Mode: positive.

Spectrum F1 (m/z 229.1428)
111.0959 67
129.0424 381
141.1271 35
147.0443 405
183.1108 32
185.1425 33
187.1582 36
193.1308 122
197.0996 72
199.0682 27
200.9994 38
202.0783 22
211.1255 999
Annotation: Tentative composition C12H21O4+. This scan alone may not settle the call. Much of the strong signal is not assigned to this ion. Observed at 10.3 min.

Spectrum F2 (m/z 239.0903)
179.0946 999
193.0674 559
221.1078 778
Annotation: Tentative composition C12H15O5+. This scan alone may not settle the call. Much of the strong signal is not assigned to this ion. Observed at 10.3 min.

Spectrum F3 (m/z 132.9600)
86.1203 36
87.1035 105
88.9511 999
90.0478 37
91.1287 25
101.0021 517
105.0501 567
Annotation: Likely inorganic or metal-containing ion. This scan alone may not settle the call. (p = 0.78). Observed at 10.3 min.

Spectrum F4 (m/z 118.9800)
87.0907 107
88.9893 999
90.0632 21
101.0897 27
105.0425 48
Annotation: Likely inorganic or metal-containing ion. This scan alone may not settle the call. (p = 0.78). Observed at 10.3 min.

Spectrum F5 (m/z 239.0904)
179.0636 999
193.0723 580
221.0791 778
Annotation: Tentative composition C12H15O5+. This scan alone may not settle the call. Much of the strong signal is not assigned to this ion. Observed at 10.3 min.

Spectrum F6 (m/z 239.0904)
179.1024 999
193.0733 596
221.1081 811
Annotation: Tentative composition C12H15O5+. This scan alone may not settle the call. Much of the strong signal is not assigned to this ion. Observed at 10.3 min.

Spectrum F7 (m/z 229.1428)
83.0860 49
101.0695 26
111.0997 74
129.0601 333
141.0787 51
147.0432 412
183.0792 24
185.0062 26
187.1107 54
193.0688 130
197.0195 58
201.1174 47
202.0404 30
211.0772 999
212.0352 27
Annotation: Tentative composition C12H21O4+. This scan alone may not settle the call. Much of the strong signal is not assigned to this ion. Observed at 10.3 min.

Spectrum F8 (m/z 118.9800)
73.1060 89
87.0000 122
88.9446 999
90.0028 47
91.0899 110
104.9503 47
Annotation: Likely inorganic or metal-containing ion. This scan alone may not settle the call. (p = 0.78). Observed at 10.3 min.

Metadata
Organism or sample type: Homo sapiens
MS platform: LTQ Orbitrap Velos (Thermo Scientific)
Preparation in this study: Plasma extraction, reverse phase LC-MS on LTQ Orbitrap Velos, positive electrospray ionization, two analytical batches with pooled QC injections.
Material: maternal plasma
Dataset: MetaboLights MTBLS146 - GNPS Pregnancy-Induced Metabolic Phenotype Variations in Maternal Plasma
